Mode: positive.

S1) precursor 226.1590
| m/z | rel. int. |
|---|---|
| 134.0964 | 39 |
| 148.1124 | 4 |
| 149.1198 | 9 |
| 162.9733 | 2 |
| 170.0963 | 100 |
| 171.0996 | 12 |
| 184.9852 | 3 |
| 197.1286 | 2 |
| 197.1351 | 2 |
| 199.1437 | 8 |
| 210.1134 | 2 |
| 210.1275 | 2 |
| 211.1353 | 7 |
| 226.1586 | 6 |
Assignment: Fragments with one fitting formula: 170.0963 C12H12N+, 134.0964 C9H12N+. No formula scored well. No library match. It comes off at 25.8 min.

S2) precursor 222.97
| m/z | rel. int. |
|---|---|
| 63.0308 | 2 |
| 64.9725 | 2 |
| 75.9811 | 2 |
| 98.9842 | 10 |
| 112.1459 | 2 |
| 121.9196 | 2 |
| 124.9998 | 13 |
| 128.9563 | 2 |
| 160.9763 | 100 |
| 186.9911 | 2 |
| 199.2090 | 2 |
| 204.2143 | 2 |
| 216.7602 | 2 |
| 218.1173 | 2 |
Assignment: Likely calcium adduct ion: CaC8H6NO2Cl+. Confidence 0.63. It comes off at 26.0 min.

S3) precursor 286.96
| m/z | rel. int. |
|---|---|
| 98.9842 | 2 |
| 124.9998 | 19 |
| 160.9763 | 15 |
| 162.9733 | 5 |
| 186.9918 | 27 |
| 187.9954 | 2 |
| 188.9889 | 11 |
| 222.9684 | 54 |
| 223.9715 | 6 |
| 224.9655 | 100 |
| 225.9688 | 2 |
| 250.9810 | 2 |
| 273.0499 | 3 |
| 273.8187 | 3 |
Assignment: Reads as inorganic or metal-containing ion. Confidence 0.80. It comes off at 26.0 min.

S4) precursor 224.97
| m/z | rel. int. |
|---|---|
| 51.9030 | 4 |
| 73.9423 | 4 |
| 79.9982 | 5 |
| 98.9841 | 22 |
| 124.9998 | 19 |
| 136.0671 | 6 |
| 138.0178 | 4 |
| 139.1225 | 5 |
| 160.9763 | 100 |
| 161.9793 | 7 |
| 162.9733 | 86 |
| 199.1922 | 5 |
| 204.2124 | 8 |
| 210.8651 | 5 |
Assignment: Reads as inorganic or metal-containing ion. Confidence 0.80. It comes off at 26.0 min.

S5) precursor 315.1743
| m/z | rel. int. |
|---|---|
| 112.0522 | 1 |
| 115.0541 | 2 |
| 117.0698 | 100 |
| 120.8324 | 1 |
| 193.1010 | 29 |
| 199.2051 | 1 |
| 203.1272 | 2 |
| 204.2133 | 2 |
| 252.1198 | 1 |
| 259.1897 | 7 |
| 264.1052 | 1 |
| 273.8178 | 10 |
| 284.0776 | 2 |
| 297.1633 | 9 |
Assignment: Fragments with one fitting formula: 117.0698 C9H9+. No formula scored well. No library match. It comes off at 26.4 min.

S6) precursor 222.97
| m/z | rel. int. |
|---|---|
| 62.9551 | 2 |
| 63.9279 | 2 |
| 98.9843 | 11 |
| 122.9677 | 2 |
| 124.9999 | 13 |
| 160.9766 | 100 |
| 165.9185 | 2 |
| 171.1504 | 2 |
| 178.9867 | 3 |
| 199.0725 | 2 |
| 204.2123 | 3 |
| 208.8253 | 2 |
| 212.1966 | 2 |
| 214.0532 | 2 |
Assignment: Likely calcium adduct ion: CaC8H6NO2Cl+. Confidence 0.63. It comes off at 26.6 min.

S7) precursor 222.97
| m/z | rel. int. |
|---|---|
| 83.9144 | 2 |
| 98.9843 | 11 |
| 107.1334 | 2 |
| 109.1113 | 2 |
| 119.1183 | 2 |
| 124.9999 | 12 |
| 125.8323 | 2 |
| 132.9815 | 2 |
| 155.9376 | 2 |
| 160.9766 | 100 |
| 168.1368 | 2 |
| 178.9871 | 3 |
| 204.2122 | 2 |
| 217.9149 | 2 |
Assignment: Likely calcium adduct ion: CaC8H6NO2Cl+. Confidence 0.63. It comes off at 27.1 min.

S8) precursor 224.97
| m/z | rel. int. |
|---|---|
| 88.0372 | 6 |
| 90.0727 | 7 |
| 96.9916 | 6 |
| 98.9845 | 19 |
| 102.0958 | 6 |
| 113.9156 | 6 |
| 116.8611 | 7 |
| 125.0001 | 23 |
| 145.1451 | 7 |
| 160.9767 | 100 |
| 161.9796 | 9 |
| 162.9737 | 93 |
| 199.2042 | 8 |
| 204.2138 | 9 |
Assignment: Reads as inorganic or metal-containing ion. Confidence 0.80. It comes off at 27.3 min.

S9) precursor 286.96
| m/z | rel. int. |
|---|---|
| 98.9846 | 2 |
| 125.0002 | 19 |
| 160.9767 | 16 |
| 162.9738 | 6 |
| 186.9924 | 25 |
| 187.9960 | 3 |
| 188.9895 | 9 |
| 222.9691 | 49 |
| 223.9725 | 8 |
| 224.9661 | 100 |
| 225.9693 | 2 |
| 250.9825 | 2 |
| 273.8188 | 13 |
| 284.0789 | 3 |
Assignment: Reads as inorganic or metal-containing ion. Confidence 0.80. It comes off at 27.4 min.

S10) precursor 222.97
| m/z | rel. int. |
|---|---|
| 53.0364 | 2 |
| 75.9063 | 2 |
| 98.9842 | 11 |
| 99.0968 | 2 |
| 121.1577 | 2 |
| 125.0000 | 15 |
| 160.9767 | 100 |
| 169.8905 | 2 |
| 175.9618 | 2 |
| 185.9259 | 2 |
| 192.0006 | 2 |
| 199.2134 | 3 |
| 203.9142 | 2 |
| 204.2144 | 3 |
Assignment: Likely calcium adduct ion: CaC8H6NO2Cl+. Confidence 0.63. It comes off at 27.7 min.

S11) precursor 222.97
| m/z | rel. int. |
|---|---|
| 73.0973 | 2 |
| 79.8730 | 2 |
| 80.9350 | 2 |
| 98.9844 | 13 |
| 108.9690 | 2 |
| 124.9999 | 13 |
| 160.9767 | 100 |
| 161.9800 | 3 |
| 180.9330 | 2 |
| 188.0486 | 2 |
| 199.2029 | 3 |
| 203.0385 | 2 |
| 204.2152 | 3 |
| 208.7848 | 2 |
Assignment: Likely calcium adduct ion: CaC8H6NO2Cl+. Confidence 0.63. It comes off at 28.1 min.

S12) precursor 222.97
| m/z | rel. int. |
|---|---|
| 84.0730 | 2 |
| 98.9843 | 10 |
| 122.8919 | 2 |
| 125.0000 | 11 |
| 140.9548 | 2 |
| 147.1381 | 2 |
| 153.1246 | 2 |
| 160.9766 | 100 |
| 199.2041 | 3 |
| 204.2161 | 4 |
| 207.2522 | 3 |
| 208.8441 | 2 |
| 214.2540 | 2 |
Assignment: Likely calcium adduct ion: CaC8H6NO2Cl+. Confidence 0.63. It comes off at 28.6 min.

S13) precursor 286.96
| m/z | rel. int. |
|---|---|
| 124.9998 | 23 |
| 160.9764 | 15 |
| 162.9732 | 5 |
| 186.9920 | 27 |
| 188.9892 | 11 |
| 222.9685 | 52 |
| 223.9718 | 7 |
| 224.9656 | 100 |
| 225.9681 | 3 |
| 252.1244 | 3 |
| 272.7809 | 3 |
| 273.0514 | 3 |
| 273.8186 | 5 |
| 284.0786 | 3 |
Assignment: Reads as inorganic or metal-containing ion. Confidence 0.80. It comes off at 28.7 min.

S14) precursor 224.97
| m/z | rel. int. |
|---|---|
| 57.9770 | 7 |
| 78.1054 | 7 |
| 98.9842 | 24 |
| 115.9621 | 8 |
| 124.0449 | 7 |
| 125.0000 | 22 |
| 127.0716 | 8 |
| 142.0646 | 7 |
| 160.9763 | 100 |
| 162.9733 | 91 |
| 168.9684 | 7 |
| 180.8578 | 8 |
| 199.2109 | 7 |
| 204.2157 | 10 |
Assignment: Reads as inorganic or metal-containing ion. Confidence 0.80. It comes off at 28.8 min.

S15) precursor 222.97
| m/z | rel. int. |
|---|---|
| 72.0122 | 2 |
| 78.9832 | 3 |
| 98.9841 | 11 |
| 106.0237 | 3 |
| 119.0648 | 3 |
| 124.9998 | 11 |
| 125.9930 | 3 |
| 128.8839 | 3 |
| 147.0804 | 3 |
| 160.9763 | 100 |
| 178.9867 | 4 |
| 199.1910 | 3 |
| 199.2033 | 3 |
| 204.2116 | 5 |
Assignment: Likely calcium adduct ion: CaC8H6NO2Cl+. Confidence 0.63. It comes off at 29.2 min.

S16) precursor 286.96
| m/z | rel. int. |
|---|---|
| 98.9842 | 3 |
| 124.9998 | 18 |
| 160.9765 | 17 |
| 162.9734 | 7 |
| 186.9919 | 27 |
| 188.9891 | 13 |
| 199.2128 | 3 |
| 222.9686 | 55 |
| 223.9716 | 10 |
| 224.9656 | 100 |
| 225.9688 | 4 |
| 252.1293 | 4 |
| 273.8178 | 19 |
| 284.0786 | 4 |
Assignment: Reads as inorganic or metal-containing ion. Confidence 0.80. It comes off at 29.3 min.

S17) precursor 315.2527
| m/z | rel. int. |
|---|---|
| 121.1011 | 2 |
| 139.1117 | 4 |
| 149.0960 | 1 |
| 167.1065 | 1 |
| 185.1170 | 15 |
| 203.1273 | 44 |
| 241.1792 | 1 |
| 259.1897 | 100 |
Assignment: No formula scored well. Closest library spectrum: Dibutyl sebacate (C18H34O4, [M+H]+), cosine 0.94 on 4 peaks; too weak to name it. It comes off at 29.6 min.

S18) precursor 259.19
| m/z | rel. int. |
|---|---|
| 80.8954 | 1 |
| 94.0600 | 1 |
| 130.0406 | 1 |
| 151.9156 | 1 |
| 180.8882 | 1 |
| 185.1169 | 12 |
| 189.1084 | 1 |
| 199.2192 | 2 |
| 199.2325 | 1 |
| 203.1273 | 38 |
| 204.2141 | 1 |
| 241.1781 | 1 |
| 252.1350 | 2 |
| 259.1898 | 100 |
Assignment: No formula scored well. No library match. It comes off at 29.7 min.

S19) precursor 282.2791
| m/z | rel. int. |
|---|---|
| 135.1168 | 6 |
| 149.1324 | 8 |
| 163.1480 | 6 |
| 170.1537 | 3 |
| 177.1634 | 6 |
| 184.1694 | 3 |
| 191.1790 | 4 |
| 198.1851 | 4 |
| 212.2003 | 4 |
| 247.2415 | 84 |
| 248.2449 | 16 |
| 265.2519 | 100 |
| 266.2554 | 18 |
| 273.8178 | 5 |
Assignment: No formula scored well. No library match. It comes off at 30.0 min.

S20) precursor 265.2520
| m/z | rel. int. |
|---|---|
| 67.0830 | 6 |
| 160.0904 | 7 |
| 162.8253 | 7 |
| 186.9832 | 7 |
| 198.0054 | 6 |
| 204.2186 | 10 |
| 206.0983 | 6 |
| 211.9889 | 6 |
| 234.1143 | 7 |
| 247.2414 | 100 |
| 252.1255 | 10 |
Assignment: No formula scored well. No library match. It comes off at 30.0 min.

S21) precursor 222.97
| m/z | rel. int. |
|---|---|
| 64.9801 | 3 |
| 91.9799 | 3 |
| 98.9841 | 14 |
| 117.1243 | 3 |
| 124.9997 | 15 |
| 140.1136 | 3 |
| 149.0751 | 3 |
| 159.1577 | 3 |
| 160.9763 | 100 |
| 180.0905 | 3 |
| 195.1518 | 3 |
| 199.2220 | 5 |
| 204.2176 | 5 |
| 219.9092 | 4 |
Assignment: Likely calcium adduct ion: CaC8H6NO2Cl+. Confidence 0.63. It comes off at 30.2 min.

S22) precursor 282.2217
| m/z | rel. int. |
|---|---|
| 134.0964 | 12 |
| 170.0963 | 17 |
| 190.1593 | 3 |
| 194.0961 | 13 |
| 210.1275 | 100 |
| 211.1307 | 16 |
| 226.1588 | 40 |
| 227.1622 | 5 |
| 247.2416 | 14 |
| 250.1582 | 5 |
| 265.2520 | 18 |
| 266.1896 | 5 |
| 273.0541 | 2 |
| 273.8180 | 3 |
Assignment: Fragments with one fitting formula: 170.0963 C12H12N+, 134.0964 C9H12N+. No formula scored well. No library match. It comes off at 30.2 min.

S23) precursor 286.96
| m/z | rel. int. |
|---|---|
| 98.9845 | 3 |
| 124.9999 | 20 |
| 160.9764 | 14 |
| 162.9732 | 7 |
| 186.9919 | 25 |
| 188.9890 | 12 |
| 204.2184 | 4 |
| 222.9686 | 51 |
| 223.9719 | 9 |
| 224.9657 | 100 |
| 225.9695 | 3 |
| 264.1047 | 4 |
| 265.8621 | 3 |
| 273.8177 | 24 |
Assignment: Reads as inorganic or metal-containing ion. Confidence 0.80. It comes off at 30.2 min.

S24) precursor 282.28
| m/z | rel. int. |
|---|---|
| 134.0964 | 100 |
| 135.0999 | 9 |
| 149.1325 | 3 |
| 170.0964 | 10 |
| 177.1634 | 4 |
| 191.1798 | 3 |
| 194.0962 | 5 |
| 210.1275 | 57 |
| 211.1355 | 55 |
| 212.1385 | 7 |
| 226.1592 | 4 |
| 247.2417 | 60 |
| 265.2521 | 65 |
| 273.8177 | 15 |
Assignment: No formula scored well. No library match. It comes off at 30.5 min.

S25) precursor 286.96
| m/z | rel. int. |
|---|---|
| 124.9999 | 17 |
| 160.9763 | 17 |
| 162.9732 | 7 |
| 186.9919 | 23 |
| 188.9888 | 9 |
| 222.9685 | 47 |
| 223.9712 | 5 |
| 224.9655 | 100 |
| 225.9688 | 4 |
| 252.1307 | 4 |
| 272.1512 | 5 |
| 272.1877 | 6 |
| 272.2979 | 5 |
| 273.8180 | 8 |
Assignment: Reads as inorganic or metal-containing ion. Confidence 0.80. It comes off at 30.7 min.

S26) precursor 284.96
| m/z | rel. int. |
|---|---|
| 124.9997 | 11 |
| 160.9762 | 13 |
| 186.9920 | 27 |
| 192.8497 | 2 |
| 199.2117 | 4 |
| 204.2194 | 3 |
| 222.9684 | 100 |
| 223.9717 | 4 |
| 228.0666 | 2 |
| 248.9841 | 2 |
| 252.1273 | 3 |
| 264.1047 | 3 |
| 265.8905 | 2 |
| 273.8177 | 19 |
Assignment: No formula scored well. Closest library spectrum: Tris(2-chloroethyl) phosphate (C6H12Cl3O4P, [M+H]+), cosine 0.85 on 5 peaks; too weak to name it. It comes off at 30.8 min.

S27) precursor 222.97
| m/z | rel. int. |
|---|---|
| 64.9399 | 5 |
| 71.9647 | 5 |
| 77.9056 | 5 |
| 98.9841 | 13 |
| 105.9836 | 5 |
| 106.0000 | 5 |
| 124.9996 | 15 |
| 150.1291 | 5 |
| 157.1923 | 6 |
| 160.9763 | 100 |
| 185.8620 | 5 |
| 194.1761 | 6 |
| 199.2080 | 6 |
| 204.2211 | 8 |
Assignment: Reads as inorganic or metal-containing ion. A better scan would help confirm this. Confidence 0.78. It comes off at 31.0 min.

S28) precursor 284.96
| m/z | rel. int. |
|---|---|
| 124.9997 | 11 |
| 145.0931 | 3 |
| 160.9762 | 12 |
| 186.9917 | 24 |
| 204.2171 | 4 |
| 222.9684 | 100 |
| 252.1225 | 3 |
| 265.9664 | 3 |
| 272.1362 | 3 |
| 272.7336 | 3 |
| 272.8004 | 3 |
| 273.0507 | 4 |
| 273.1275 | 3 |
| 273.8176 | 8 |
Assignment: No formula scored well. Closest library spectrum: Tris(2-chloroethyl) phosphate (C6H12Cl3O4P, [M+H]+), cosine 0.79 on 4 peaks; too weak to name it. It comes off at 31.3 min.

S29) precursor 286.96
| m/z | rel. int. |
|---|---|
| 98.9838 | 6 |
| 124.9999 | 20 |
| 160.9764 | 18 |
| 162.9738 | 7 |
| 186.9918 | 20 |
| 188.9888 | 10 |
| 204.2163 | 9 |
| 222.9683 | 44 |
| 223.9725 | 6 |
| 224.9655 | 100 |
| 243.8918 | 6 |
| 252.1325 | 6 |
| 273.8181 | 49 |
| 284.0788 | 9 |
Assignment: Reads as inorganic or metal-containing ion. Confidence 0.80. It comes off at 31.5 min.

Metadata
Species named by the depositors: Bacteria
MS platform: LTQ Orbitrap
Strain: isolate KP135
Method: LTQ Orbitrap positive mode
Material: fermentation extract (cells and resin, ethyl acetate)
Medium: ISP-2 broth with sea salt
Dataset: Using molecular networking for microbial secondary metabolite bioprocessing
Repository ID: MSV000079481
